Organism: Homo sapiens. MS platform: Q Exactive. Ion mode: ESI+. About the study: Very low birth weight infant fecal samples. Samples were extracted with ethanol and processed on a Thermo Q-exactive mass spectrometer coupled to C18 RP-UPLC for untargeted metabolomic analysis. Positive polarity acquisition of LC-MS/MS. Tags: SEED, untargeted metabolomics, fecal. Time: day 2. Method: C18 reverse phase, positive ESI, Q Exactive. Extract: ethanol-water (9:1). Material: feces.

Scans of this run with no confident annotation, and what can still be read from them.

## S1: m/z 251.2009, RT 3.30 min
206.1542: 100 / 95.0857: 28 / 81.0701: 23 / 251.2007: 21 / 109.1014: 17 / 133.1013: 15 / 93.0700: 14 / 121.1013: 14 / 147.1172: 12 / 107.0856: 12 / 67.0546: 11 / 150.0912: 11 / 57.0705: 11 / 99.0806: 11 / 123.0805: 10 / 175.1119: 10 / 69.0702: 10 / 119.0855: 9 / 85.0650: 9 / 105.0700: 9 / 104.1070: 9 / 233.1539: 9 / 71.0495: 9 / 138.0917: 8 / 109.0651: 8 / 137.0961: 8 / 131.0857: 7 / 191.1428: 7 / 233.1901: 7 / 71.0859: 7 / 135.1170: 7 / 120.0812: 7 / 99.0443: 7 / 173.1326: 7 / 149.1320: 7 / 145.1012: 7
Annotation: C16H27O2+; most likely C16H26O2 as [M+H]+. No structure assigned. Confidence 0.90.
Assigned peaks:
- 251.2007 = C16H27O2+ (precursor)
- 233.1901 = C16H25O+ (H2O lost)
- 191.1428 = C13H19O+ (C3H8O lost)
- 173.1326 = C13H17+ (C3H10O2 lost)
- 149.1320 = C11H17+
- 147.1172 = C11H15+
- 137.0961 = C9H13O+
- 135.1170 = C10H15+
- 133.1013 = C10H13+
- 131.0857 = C10H11+
- 123.0805 = C8H11O+
- 121.1013 = C9H13+
- 119.0855 = C9H11+
- 109.1014 = C8H13+
- 109.0651 = C7H9O+
- 107.0856 = C8H11+
- 105.0700 = C8H9+
- 99.0806 = C6H11O+
- 99.0443 = C5H7O2+
- 95.0857 = C7H11+
- 93.0700 = C7H9+
- 85.0650 = C5H9O+
- 81.0701 = C6H9+
- 71.0859 = C5H11+
- 71.0495 = C4H7O+
- 69.0702 = C5H9+
- 67.0546 = C5H7+
- 57.0705 = C4H9+

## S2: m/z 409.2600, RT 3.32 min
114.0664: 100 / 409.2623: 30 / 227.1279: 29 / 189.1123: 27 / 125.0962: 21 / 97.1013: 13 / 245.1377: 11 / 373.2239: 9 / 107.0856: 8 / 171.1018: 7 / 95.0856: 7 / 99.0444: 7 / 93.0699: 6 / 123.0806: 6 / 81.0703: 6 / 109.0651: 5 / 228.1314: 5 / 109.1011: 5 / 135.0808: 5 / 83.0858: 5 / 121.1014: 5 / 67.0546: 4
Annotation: By mass alone: 135.0808 C9H11O+, 109.1011 C8H13+, 107.0856 C8H11+, 99.0444 C5H7O2+, 97.1013 C7H13+, 95.0856 C7H11+, 93.0699 C7H9+, 83.0858 C6H11+, 81.0703 C6H9+.

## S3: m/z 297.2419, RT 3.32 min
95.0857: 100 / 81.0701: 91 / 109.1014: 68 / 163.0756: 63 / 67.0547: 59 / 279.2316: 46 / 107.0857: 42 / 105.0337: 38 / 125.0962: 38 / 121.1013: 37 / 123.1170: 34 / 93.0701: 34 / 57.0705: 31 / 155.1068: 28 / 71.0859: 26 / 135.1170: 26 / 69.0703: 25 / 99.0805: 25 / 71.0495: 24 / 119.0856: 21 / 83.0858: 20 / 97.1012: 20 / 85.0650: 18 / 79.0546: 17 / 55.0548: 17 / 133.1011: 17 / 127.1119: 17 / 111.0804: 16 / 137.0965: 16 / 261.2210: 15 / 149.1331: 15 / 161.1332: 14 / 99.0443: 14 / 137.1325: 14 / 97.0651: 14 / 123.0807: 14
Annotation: Composition C18H33O3+; not identified further. A better scan would help confirm this. Confidence 0.97.
Assigned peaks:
- 279.2316 = C18H31O2+ (H2O lost)
- 261.2210 = C18H29O+ (2 H2O lost)
- 161.1332 = C12H17+
- 155.1068 = C9H15O2+
- 149.1331 = C11H17+
- 137.1325 = C10H17+
- 137.0965 = C9H13O+
- 135.1170 = C10H15+
- 133.1011 = C10H13+
- 127.1119 = C8H15O+
- 125.0962 = C8H13O+
- 123.1170 = C9H15+
- 123.0807 = C8H11O+
- 121.1013 = C9H13+
- 119.0856 = C9H11+
- 111.0804 = C7H11O+
- 109.1014 = C8H13+
- 107.0857 = C8H11+
- 105.0337 = C7H5O+
- 99.0805 = C6H11O+
- 99.0443 = C5H7O2+
- 97.1012 = C7H13+
- 97.0651 = C6H9O+
- 95.0857 = C7H11+
- 93.0701 = C7H9+
- 85.0650 = C5H9O+
- 83.0858 = C6H11+
- 81.0701 = C6H9+
- 79.0546 = C6H7+
- 71.0859 = C5H11+
- 71.0495 = C4H7O+
- 69.0703 = C5H9+
- 67.0547 = C5H7+
- 57.0705 = C4H9+
- 55.0548 = C4H7+

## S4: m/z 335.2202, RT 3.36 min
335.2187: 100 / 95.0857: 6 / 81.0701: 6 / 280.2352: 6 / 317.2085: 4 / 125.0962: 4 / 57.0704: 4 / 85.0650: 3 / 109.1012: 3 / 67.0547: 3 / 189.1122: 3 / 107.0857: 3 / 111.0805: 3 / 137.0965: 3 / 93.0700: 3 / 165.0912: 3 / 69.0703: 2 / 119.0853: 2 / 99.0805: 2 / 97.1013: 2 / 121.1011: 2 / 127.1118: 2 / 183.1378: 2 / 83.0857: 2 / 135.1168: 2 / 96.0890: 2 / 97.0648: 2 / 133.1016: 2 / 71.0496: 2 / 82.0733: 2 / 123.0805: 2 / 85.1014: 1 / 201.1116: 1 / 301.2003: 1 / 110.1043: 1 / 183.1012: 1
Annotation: Best ion formula, uncertain: C18H32NaO4+. Confidence 0.90.
Assigned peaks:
- 335.2187 = C18H32NaO4+ (precursor)
- 317.2085 = C18H30NaO3+ (H2O lost)
- 201.1116 = C10H17O4+
- 189.1122 = C9H17O4+
- 183.1378 = C11H19O2+
- 183.1012 = C10H15O3+
- 165.0912 = C10H13O2+
- 137.0965 = C9H13O+
- 135.1168 = C10H15+
- 133.1016 = C10H13+
- 127.1118 = C8H15O+
- 125.0962 = C8H13O+
- 123.0805 = C8H11O+
- 121.1011 = C9H13+
- 119.0853 = C9H11+
- 111.0805 = C7H11O+
- 109.1012 = C8H13+
- 107.0857 = C8H11+
- 99.0805 = C6H11O+
- 97.1013 = C7H13+
- 97.0648 = C6H9O+
- 95.0857 = C7H11+
- 93.0700 = C7H9+
- 85.1014 = C6H13+
- 85.0650 = C5H9O+
- 83.0857 = C6H11+
- 81.0701 = C6H9+
- 71.0496 = C4H7O+
- 69.0703 = C5H9+
- 67.0547 = C5H7+
- 57.0704 = C4H9+

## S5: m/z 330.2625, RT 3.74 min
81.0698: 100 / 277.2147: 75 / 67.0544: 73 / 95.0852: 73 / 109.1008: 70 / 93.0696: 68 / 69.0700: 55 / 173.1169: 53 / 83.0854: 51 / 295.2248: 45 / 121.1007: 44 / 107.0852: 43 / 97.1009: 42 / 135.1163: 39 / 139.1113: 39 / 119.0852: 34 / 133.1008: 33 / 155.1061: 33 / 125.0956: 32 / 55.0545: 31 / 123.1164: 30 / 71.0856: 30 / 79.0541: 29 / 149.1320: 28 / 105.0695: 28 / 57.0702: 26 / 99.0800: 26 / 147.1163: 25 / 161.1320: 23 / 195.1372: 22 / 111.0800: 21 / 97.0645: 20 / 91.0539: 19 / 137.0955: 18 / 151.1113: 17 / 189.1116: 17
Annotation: Best ion formula, uncertain: C18H36NO4+. A better scan would help confirm this. Confidence 0.63.
Assigned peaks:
- 277.2147 = C18H29O2+ (2 H2O + NH3 lost)
- 189.1116 = C9H17O4+
- 173.1169 = C9H17O3+
- 161.1320 = C12H17+
- 155.1061 = C9H15O2+
- 151.1113 = C10H15O+
- 149.1320 = C11H17+
- 147.1163 = C11H15+
- 139.1113 = C9H15O+
- 137.0955 = C9H13O+
- 135.1163 = C10H15+
- 133.1008 = C10H13+
- 125.0956 = C8H13O+
- 123.1164 = C9H15+
- 121.1007 = C9H13+
- 119.0852 = C9H11+
- 111.0800 = C7H11O+
- 109.1008 = C8H13+
- 107.0852 = C8H11+
- 105.0695 = C8H9+
- 99.0800 = C6H11O+
- 97.1009 = C7H13+
- 97.0645 = C6H9O+
- 95.0852 = C7H11+
- 93.0696 = C7H9+
- 91.0539 = C7H7+
- 83.0854 = C6H11+
- 81.0698 = C6H9+
- 79.0541 = C6H7+
- 71.0856 = C5H11+
- 69.0700 = C5H9+
- 67.0544 = C5H7+
- 57.0702 = C4H9+
- 55.0545 = C4H7+

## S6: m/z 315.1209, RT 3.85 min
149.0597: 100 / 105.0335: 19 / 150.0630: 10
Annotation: [M+H]+ of C18H18O5, probably Diethylene glycol dibenzoate, O=C(OCCOCCOC(=O)c1ccccc1)c1ccccc1. Confidence 0.84.
Assigned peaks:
- 149.0597 = C9H9O2+ (piece *CCOC(=O)c1ccccc1)
- 105.0335 = C7H5O+ benzoyl
Candidates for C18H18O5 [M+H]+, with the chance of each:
- 84% Diethylene glycol dibenzoate, O=C(OCCOCCOC(=O)c1ccccc1)c1ccccc1
- 16% other

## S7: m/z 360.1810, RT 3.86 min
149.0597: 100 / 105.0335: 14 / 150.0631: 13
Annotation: Best ion formula, uncertain: C20H26NO5+. Confidence 0.53.
Assigned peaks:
- 149.0597 = C9H9O2+
- 105.0335 = C7H5O+

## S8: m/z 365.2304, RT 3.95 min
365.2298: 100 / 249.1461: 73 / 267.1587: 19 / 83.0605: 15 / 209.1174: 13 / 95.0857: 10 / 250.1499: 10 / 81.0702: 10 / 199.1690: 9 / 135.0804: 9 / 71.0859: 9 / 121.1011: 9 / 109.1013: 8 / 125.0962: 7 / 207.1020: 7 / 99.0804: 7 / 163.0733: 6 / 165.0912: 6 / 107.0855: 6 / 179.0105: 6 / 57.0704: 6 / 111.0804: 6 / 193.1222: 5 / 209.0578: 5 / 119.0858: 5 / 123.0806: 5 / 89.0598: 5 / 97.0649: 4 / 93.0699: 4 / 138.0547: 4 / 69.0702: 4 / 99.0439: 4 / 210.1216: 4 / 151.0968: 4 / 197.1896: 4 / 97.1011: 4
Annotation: Best ion formula, uncertain: C21H33O5+. A better scan would help confirm this.

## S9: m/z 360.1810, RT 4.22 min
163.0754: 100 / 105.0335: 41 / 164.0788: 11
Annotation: Tentatively Di(propylene glycol) dibenzoate, CC(COCC(C)OC(=O)c1ccccc1)OC(=O)c1ccccc1 (C20H22O5, [M+NH4]+). Likely class: Benzene and substituted derivatives. Confidence 0.63.
Assigned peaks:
- 163.0754 = C10H11O2+
- 105.0335 = C7H5O+
Candidates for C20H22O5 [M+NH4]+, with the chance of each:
- 63% Di(propylene glycol) dibenzoate, CC(COCC(C)OC(=O)c1ccccc1)OC(=O)c1ccccc1
- 14% 2-(2-benzoyloxypropoxy)propyl benzoate, CC(COC(=O)c1ccccc1)OCC(C)OC(=O)c1ccccc1
- 6% 2-(1-benzoyloxypropan-2-yloxy)propyl benzoate, CC(COC(=O)c1ccccc1)OC(C)COC(=O)c1ccccc1
- 4% 3-(3-benzoyloxypropoxy)propyl benzoate, O=C(OCCCOCCCOC(=O)c1ccccc1)c1ccccc1
- 13% other

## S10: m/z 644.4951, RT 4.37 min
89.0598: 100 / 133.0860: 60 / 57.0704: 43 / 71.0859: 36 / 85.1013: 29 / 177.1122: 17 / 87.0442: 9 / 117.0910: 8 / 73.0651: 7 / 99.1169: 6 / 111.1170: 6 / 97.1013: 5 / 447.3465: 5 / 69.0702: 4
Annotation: [M+NH4]+ of C32H66O11; a weak lead is CCCCCCCCCCCCOCCOCCOCCOCCOCCOCCOCCOCCOCCOCCO or something close to it. Confidence 0.54.
Assigned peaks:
- 177.1122 = C8H17O4+
- 133.0860 = C6H13O3+
- 117.0910 = C6H13O2+
- 111.1170 = C8H15+
- 99.1169 = C7H15+
- 97.1013 = C7H13+
- 89.0598 = C4H9O2+
- 87.0442 = C4H7O2+
- 85.1013 = C6H13+
- 73.0651 = C4H9O+
- 71.0859 = C5H11+
- 69.0702 = C5H9+
- 57.0704 = C4H9+
Candidates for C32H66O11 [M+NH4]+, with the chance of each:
- 54% CCCCCCCCCCCCOCCOCCOCCOCCOCCOCCOCCOCCOCCOCCO
- 46% other

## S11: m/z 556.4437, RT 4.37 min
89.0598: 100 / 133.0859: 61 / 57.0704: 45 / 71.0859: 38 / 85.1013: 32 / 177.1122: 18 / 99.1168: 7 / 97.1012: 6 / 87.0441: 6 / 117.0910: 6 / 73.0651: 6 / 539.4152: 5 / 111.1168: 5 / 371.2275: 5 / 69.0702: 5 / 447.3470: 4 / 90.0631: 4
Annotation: [M+NH4]+ of C28H58O9; probably Octaethylene glycol monododecyl ether, CCCCCCCCCCCCOCCOCCOCCOCCOCCOCCOCCOCCO or a near isomer. Likely class: Organooxygen compounds. Confidence 0.73.
Assigned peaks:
- 539.4152 = C28H59O9+ (NH3 lost)
- 371.2275 = C16H35O9+
- 177.1122 = C8H17O4+
- 133.0859 = C6H13O3+
- 117.0910 = C6H13O2+
- 111.1168 = C8H15+
- 99.1168 = C7H15+
- 97.1012 = C7H13+
- 89.0598 = C4H9O2+
- 87.0441 = C4H7O2+
- 85.1013 = C6H13+
- 73.0651 = C4H9O+
- 71.0859 = C5H11+
- 69.0702 = C5H9+
- 57.0704 = C4H9+
Candidates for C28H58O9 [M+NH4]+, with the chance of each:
- 73% Octaethylene glycol monododecyl ether, CCCCCCCCCCCCOCCOCCOCCOCCOCCOCCOCCOCCO
- 27% other

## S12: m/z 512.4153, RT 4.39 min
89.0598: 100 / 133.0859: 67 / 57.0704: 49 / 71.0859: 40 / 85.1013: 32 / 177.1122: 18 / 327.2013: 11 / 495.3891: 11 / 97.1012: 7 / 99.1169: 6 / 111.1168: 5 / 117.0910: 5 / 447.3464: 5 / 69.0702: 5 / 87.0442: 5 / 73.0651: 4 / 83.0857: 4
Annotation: [M+NH4]+ of C26H54O8; a weak lead is Dodecylheptaglycol, CCCCCCCCCCCCOCCOCCOCCOCCOCCOCCOCCO or something close to it. Likely class: Organooxygen compounds. Confidence 0.54.
Assigned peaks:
- 495.3891 = C26H55O8+ (NH3 lost)
- 327.2013 = C14H31O8+
- 177.1122 = C8H17O4+
- 133.0859 = C6H13O3+
- 117.0910 = C6H13O2+
- 111.1168 = C8H15+
- 99.1169 = C7H15+
- 97.1012 = C7H13+
- 89.0598 = C4H9O2+
- 87.0442 = C4H7O2+
- 85.1013 = C6H13+
- 83.0857 = C6H11+
- 73.0651 = C4H9O+
- 71.0859 = C5H11+
- 69.0702 = C5H9+
- 57.0704 = C4H9+
Candidates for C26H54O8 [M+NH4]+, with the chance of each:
- 54% Dodecylheptaglycol, CCCCCCCCCCCCOCCOCCOCCOCCOCCOCCOCCO
- 46% other

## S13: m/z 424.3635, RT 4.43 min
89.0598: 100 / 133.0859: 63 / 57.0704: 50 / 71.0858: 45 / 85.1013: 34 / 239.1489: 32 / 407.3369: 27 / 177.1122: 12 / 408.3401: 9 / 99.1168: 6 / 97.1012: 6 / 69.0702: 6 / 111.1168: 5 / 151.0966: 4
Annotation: [M+NH4]+ of C22H46O6; a weak lead is Laureth-5, CCCCCCCCCCCCOCCOCCOCCOCCOCCO or something close to it. Confidence 0.69.
Assigned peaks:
- 407.3369 = C22H47O6+ (NH3 lost)
- 239.1489 = C10H23O6+
- 151.0966 = C6H15O4+
- 111.1168 = C8H15+
- 99.1168 = C7H15+
- 97.1012 = C7H13+
- 85.1013 = C6H13+
- 71.0858 = C5H11+
- 69.0702 = C5H9+
- 57.0704 = C4H9+
Candidates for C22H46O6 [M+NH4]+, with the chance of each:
- 69% Laureth-5, CCCCCCCCCCCCOCCOCCOCCOCCOCCO
- 7% CCCCCC(C)CCCCCOCCOCCOCCOCCOCCO
- 6% CCCCCCCCC(C)CCOCCOCCOCCOCCOCCO
- 3% CCCCCCC(C)CCCCOCCOCCOCCOCCOCCO
- 15% other

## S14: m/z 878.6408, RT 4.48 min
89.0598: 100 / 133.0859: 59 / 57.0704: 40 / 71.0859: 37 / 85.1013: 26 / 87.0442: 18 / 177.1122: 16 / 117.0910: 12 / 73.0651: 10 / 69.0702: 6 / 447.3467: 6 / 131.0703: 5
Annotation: [M+NH4]+ of C43H88O16; a weak lead is CCCCCCCCCCCCCOCCOCCOCCOCCOCCOCCOCCOCCOCCOCCOCCOCCOCCOCCOCCO or something close to it. Confidence 0.51.
Assigned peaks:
- 447.3467 = C28H47O4+
- 177.1122 = C8H17O4+
- 133.0859 = C6H13O3+
- 131.0703 = C6H11O3+
- 117.0910 = C6H13O2+
- 89.0598 = C4H9O2+
- 87.0442 = C4H7O2+
- 85.1013 = C6H13+
- 73.0651 = C4H9O+
- 71.0859 = C5H11+
- 69.0702 = C5H9+
- 57.0704 = C4H9+
Candidates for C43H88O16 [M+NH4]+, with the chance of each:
- 28% CCCCCCCCCCCCCOCCOCCOCCOCCOCCOCCOCCOCCOCCOCCOCCOCCOCCOCCOCCO
- 7% CC(C)CCCCCCCCCCOCCOCCOCCOCCOCCOCCOCCOCCOCCOCCOCCOCCOCCOCCOCCO
- 65% other

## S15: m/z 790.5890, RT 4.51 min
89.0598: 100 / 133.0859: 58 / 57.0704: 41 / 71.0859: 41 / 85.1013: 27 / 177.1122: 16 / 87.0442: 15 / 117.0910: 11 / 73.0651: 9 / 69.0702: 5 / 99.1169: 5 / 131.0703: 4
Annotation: C39H84NO14+; most likely C39H80O14 as [M+NH4]+. No structure assigned. Confidence 0.90.
Assigned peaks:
- 177.1122 = C8H17O4+
- 133.0859 = C6H13O3+
- 131.0703 = C6H11O3+
- 117.0910 = C6H13O2+
- 99.1169 = C7H15+
- 89.0598 = C4H9O2+
- 87.0442 = C4H7O2+
- 85.1013 = C6H13+
- 73.0651 = C4H9O+
- 71.0859 = C5H11+
- 69.0702 = C5H9+
- 57.0704 = C4H9+
Candidates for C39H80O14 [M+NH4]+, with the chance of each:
- 26% CCCCCCCCCCCCCOCCOCCOCCOCCOCCOCCOCCOCCOCCOCCOCCOCCOCCO
- 5% CC(C)CCCCCCCCCCOCCOCCOCCOCCOCCOCCOCCOCCOCCOCCOCCOCCOCCO
- 69% other

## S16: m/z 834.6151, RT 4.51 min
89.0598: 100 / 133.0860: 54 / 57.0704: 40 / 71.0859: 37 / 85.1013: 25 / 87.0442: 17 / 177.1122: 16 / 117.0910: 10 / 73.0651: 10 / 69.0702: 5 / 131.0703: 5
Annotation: C41H88NO15+; most likely C41H84O15 as [M+NH4]+. No structure assigned. Confidence 0.83.
Assigned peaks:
- 177.1122 = C8H17O4+
- 133.0860 = C6H13O3+
- 131.0703 = C6H11O3+
- 117.0910 = C6H13O2+
- 89.0598 = C4H9O2+
- 87.0442 = C4H7O2+
- 85.1013 = C6H13+
- 73.0651 = C4H9O+
- 71.0859 = C5H11+
- 69.0702 = C5H9+
- 57.0704 = C4H9+
Candidates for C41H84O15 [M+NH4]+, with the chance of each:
- 28% CCCCCCCCCCCCCOCCOCCOCCOCCOCCOCCOCCOCCOCCOCCOCCOCCOCCOCCO
- 6% CC(C)CCCCCCCCCCOCCOCCOCCOCCOCCOCCOCCOCCOCCOCCOCCOCCOCCOCCO
- 66% other
